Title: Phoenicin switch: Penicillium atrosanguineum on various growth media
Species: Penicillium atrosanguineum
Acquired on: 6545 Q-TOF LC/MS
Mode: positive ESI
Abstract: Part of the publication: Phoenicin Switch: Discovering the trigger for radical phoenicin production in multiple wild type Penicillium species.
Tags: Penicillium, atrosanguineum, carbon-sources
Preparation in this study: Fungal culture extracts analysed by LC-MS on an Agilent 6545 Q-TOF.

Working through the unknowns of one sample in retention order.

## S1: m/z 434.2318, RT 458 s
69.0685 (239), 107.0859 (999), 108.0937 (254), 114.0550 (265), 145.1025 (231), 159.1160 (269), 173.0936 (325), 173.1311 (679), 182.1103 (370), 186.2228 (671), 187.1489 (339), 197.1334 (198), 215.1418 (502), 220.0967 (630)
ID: Small ions: 159.1160 C12H15+, 114.0550 C5H8NO2+, 107.0859 C8H11+. Formula: undetermined. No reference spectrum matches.

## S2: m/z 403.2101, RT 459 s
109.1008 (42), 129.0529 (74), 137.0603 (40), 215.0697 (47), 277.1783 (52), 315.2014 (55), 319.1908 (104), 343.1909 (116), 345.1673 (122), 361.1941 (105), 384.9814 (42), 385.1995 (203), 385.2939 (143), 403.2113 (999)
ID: Mass differences fit H2O to 385.1995. Small ions: 137.0603 C8H9O2+, 109.1008 C8H13+. Formula: undetermined. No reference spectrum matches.

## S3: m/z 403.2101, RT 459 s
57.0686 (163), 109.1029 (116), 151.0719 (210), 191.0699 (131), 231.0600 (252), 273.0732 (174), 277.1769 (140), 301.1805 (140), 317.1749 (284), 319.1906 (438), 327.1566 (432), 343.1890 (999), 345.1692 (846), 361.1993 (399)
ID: Mass differences fit C2H2O to 361.1993, C2H4O2 to 343.1890. Formula: undetermined. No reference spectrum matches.

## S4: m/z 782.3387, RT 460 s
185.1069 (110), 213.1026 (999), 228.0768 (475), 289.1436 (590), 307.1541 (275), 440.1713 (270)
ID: Tentative composition C42H48N5O10+. (p = 0.61)

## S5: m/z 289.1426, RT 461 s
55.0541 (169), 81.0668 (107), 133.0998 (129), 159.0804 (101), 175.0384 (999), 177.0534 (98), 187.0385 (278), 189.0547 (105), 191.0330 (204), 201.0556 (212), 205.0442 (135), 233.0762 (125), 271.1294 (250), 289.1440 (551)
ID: Composition C17H21O4+; not identified further. This scan alone may not settle the call. (p = 0.93).
Possible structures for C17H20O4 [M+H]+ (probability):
  Angeloylsenkyunolide F, CC=C(C)C(=O)OC(C=C1OC(=O)C2=C1CCC=C2)CC 0.11
  none of these 0.89

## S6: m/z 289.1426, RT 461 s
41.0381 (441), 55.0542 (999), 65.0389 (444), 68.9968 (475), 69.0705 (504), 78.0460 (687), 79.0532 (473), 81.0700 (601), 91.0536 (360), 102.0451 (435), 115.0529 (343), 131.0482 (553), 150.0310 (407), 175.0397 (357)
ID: Tentative composition C17H21O4+. (p = 0.88)

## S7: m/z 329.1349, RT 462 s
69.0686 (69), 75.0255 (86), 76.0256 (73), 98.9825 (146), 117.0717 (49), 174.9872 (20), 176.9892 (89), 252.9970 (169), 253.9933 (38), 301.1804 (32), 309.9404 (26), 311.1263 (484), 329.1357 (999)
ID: Composition C17H22NaO5+; not identified further. This ion alone may not settle the call.

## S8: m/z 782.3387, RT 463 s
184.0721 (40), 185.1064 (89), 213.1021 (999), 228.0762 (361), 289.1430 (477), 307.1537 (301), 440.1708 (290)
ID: Tentative composition C42H48N5O10+. (p = 0.61)
